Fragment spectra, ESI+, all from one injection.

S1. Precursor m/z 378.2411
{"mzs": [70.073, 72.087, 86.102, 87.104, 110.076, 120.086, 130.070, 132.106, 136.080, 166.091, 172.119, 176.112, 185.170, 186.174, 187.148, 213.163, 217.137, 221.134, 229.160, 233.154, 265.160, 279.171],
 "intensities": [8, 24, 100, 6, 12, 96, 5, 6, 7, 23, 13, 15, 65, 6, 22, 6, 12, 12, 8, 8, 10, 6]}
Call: Best ion formula, uncertain: C20H32N3O4+. Some main peaks are unassigned, so the spectrum may be mixed. Retention 3.6 min.

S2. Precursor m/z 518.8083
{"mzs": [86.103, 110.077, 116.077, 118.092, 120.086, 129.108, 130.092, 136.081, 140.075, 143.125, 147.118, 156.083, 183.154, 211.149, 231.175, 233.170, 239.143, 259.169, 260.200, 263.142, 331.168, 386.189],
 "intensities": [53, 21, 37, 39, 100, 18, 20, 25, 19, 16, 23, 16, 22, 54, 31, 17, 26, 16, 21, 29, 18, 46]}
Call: By mass alone: 147.118 C11H15+. Retention 3.8 min.

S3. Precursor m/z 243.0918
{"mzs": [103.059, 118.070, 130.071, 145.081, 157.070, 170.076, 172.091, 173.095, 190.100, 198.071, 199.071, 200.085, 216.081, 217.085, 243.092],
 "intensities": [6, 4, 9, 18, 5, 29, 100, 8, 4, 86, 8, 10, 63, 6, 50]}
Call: [M+H]+ of C12H10N4O2, probably lumichrome, Cc1cc2nc3[nH]c(=O)[nH]c(=O)c3nc2cc1C. Some main peaks are unassigned, so the spectrum may be mixed. Retention 3.8 min.

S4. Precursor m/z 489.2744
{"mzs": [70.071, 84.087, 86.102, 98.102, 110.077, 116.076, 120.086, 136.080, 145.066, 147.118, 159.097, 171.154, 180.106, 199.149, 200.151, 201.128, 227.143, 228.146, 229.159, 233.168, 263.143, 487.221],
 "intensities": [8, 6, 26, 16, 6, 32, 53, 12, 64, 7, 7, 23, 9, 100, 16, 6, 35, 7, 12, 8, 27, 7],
 "assignment": ["", "", "", "", "", "", "", "", "C10H9O+", "C11H15+", "", "", "", "C15H19+", "", "C14H17O+", "", "", "C16H21O+", "C14H21N2O+", "", ""]}
Call: Best ion formula, uncertain: C25H37N4O6+. (p = 0.64). Retention 3.6 min.

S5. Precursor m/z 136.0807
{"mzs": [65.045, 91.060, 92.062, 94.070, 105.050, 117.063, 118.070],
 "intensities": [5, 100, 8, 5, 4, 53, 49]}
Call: Losses from the precursor: H2O to 118.070, CH3NO to 91.060. Retention 3.7 min.

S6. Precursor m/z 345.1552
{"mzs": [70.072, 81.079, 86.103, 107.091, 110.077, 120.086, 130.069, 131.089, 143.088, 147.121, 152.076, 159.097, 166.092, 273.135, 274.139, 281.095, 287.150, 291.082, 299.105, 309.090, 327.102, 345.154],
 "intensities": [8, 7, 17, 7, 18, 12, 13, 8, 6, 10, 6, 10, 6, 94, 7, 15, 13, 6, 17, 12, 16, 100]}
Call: Best ion formula, uncertain: C14H26NaO8+. This spectrum alone may not be enough to confirm it. Retention 3.9 min.

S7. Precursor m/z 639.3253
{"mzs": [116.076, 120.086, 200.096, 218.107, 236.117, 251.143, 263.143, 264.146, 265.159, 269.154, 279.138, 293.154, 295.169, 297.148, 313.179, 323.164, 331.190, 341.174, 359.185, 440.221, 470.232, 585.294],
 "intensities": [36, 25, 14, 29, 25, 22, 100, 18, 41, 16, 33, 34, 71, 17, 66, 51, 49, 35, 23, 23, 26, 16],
 "assignment": ["", "", "", "", "", "", "", "", "", "C18H21O2+", "", "", "", "", "", "", "", "", "", "", "", "C30H41N4O8+"]}
Call: Best ion formula, uncertain: C30H47N4O11+. (p = 0.64). Retention 3.6 min.
Chance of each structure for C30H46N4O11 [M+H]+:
  CC(C)CC(NC(=O)C(NCC(=O)C(O)C(O)C(O)CO)C(C)O)C(=O)NC(Cc1ccccc1)C(=O)N1CCCC1C(=O)O (in silico): 14%
  not listed: 86%

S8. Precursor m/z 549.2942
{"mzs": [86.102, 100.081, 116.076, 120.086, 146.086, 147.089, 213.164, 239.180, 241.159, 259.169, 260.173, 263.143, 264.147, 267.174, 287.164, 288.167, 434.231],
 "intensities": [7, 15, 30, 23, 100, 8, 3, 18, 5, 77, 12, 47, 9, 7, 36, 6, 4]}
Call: Best ion formula, uncertain: C27H41N4O8+. Retention 3.8 min.

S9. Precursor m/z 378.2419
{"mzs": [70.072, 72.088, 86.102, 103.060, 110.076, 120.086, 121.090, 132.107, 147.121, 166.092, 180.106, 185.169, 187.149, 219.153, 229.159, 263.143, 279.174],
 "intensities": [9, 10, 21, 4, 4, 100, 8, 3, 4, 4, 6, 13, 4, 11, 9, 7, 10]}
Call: Ion formula C20H32N3O4+; adduct and structure open. A better scan would help confirm this. Some main peaks are unassigned, so the spectrum may be mixed. Retention 3.7 min.

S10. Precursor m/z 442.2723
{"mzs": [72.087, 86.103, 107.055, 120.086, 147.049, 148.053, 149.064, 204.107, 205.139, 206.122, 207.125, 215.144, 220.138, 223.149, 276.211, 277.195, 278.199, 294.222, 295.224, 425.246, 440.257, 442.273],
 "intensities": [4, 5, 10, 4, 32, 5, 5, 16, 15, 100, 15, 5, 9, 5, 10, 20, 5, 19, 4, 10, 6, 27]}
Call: Best ion formula, uncertain: C25H36N3O4+. A better scan would help confirm this. Some main peaks are unassigned, so the spectrum may be mixed. Retention 3.6 min.

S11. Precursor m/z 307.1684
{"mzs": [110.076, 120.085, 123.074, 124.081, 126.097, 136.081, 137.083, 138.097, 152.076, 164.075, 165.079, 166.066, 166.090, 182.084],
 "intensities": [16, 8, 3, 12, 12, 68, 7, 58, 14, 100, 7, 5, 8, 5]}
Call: Ion formula C16H23N2O4+; adduct and structure open. A better scan would help confirm this. Some main peaks are unassigned, so the spectrum may be mixed. Retention 3.7 min.

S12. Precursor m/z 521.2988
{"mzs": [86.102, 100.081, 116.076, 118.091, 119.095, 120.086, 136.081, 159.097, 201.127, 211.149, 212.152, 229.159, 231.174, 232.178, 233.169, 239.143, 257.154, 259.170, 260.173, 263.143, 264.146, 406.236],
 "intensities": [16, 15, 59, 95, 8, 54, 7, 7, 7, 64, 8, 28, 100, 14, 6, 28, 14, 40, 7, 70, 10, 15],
 "assignment": ["", "", "", "", "", "", "", "", "", "C16H19+", "", "C16H21O+", "", "", "", "", "C17H21O2+", "C17H23O2+", "", "", "", "C21H32N3O5+"]}
Call: Best ion formula, uncertain: C26H41N4O7+. (p = 0.51). Retention 3.7 min.

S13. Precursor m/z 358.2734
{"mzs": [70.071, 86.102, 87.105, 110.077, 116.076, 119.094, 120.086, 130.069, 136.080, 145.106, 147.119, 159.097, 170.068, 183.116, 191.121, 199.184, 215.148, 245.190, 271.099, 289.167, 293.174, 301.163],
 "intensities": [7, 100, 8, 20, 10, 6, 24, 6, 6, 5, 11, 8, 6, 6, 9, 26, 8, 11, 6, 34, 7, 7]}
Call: Best ion formula, uncertain: C18H36N3O4+. A better scan would help confirm this. Some main peaks are unassigned, so the spectrum may be mixed. Retention 3.7 min.

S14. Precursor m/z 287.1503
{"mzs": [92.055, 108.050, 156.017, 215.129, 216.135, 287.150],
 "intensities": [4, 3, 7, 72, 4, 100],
 "assignment": ["", "", "", "C11H19O4+", "", "C12H24NaO6+ precursor"]}
Call: Likely formula C12H24O6 ([M+Na]+, ion C12H24NaO6+). A better scan would help confirm this. (p = 0.77). Retention 3.6 min.
Chance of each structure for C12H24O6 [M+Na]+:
  3-[2-[2-(2-propoxyethoxy)ethoxy]ethoxy]propanoic acid, CCCOCCOCCOCCOCCC(=O)O: 35%
  not listed: 65%

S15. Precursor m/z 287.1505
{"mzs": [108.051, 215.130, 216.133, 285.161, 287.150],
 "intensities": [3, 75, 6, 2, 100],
 "assignment": ["", "C11H19O4+", "", "", "C12H24NaO6+ precursor"]}
Call: Likely formula C12H24O6 ([M+Na]+, ion C12H24NaO6+). A better scan would help confirm this. (p = 0.71). Retention 3.6 min.
Chance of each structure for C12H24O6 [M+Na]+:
  3-[2-[2-(2-propoxyethoxy)ethoxy]ethoxy]propanoic acid, CCCOCCOCCOCCOCCC(=O)O: 31%
  not listed: 69%

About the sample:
Sample origin: Mus musculus
Acquired on: impact
Study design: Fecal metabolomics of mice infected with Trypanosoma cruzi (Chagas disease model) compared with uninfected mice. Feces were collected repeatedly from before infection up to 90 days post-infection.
Latitude and longitude as deposited: 32.84 N, 117.26 W
Treatment: uninfected control
Method: LC-MS C18 positive ESI, maXis Impact
Time: day 10 post-infection
Health: healthy
Material: feces
Extract: 50% methanol
Infection phase: post
